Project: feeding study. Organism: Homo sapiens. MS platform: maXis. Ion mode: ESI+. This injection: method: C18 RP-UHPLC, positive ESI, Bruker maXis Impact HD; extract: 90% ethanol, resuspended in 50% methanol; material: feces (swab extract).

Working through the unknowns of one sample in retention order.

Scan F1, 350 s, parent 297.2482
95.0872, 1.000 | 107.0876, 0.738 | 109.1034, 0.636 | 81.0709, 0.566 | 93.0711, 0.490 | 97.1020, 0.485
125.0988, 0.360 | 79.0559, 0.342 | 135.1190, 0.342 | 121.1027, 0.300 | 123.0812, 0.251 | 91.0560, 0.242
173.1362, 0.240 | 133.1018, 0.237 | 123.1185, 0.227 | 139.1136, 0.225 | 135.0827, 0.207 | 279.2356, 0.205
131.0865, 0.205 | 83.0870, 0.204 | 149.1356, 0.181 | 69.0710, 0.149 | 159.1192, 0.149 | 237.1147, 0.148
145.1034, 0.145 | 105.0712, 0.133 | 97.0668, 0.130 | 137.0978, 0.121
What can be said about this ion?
Mass differences fit H2O to 279.2356. Fragments with one fitting formula: 97.1020 C7H13+, 93.0711 C7H9+, 83.0870 C6H11+, 81.0709 C6H9+, 69.0710 C5H9+. No formula scored well. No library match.

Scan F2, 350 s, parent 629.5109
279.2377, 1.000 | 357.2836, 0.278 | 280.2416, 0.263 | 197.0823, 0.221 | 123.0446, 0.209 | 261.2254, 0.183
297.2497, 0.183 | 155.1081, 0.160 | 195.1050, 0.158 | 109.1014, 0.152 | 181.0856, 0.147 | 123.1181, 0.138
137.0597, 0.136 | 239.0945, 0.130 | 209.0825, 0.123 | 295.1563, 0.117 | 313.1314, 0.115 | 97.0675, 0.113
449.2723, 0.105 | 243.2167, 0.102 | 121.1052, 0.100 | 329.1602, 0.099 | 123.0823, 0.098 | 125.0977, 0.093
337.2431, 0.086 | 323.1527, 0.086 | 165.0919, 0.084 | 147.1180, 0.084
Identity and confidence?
Fragments with one fitting formula: 123.1181 C9H15+, 109.1014 C8H13+. No formula scored well. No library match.

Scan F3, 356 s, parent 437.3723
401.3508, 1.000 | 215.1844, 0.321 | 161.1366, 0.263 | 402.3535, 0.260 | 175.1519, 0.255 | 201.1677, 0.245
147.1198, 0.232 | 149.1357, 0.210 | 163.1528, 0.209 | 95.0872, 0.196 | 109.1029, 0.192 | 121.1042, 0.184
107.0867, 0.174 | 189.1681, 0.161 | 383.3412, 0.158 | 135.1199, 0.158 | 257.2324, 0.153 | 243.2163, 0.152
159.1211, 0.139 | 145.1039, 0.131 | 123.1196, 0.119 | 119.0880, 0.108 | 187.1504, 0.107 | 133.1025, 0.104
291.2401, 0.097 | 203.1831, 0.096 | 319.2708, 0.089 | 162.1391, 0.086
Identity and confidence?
Mass differences fit 2 H2O to 401.3508, 3 H2O to 383.3412. Fragments with one fitting formula: 163.1528 C6H19N4O+, 107.0867 C8H11+. No formula scored well. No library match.

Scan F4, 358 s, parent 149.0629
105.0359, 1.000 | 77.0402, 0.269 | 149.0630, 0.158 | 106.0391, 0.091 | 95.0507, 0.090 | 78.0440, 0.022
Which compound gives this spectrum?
Ranked ion formulas (unconfirmed): C6H13O2S+, score 0.55. Top candidate: [M+H]+ of C6H12O2S. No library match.

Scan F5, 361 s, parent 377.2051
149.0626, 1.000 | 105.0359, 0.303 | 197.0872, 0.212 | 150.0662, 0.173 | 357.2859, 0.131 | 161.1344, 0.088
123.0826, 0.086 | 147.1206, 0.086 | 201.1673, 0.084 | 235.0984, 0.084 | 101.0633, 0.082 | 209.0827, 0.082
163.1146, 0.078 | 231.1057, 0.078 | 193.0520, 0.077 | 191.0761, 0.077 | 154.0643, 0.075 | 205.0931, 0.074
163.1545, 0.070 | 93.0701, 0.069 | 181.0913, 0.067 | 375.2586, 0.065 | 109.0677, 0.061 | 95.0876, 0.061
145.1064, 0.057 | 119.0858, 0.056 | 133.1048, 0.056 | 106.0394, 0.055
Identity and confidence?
Fragments with one fitting formula: 163.1545 C6H19N4O+, 93.0701 C7H9+. No formula scored well. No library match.

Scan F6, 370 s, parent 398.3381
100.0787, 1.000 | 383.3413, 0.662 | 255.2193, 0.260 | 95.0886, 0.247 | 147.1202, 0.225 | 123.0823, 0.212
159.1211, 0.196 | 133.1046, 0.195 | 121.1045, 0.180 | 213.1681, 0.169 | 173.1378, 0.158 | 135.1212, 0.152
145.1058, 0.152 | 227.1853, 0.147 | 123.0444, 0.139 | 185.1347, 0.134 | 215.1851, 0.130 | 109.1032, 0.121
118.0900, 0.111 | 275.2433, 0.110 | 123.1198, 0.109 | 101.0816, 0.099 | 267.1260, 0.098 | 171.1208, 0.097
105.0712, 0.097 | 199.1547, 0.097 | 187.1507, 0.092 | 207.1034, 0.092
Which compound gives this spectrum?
No formula scored well. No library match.

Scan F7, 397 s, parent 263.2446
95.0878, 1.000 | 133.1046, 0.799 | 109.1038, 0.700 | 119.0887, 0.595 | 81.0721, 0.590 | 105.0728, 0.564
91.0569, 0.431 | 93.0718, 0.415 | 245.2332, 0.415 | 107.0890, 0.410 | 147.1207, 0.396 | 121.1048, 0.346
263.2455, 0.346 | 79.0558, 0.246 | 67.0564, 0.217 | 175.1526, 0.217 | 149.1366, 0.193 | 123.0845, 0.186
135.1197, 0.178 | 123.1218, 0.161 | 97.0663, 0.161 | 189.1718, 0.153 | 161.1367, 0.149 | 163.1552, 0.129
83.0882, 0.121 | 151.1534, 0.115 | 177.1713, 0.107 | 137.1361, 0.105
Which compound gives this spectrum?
Mass differences fit H2O to 245.2332. Fragments with one fitting formula: 163.1552 C6H19N4O+. No formula scored well. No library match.

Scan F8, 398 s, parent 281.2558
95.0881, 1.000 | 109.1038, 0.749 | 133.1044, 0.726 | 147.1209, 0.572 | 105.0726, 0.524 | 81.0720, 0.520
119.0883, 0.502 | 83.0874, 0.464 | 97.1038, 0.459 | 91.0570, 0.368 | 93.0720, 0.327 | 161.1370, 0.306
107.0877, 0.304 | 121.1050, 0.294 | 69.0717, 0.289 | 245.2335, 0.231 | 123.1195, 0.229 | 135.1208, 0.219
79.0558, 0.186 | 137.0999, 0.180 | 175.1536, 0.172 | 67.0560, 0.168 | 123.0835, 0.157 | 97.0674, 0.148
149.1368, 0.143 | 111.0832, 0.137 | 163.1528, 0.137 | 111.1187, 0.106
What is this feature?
Mass differences fit 2 H2O to 245.2335. No formula scored well. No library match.

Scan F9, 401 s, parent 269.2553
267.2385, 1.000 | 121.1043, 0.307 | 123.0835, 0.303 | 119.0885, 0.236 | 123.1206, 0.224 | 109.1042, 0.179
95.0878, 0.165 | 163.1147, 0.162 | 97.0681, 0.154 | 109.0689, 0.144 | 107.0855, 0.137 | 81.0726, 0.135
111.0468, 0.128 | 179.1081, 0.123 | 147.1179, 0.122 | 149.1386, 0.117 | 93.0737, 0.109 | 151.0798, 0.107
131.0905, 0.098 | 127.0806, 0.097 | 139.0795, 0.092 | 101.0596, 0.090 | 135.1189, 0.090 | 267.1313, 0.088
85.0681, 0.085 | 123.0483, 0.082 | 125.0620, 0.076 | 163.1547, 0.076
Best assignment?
No formula scored well. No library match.

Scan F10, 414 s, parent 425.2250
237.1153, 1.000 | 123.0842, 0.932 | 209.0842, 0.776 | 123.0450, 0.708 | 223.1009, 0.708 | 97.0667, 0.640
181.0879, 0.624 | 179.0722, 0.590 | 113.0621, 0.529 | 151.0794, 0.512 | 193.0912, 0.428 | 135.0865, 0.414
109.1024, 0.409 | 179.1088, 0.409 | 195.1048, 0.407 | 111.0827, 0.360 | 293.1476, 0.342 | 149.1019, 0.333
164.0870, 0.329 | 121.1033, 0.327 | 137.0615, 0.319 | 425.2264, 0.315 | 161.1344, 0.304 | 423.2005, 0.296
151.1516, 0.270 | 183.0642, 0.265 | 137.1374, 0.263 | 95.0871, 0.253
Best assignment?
Fragments with one fitting formula: 109.1024 C8H13+, 95.0871 C7H11+. No formula scored well. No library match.

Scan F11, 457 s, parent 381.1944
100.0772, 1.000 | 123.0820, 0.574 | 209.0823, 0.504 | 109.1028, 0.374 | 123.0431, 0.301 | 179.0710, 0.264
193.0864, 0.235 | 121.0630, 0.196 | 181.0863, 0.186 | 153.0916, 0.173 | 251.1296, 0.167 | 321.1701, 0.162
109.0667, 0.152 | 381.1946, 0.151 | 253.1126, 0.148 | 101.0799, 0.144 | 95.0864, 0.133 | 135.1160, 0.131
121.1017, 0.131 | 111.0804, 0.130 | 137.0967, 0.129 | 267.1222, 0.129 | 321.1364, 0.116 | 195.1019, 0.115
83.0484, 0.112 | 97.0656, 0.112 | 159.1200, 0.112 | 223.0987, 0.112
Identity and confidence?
Mass differences fit C2H4O2 to 321.1701. Fragments with one fitting formula: 121.1017 C9H13+, 100.0772 C5H10NO+, 95.0864 C7H11+. Ranked ion formulas (unconfirmed): C19H30N2O4P+, score 0.11. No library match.
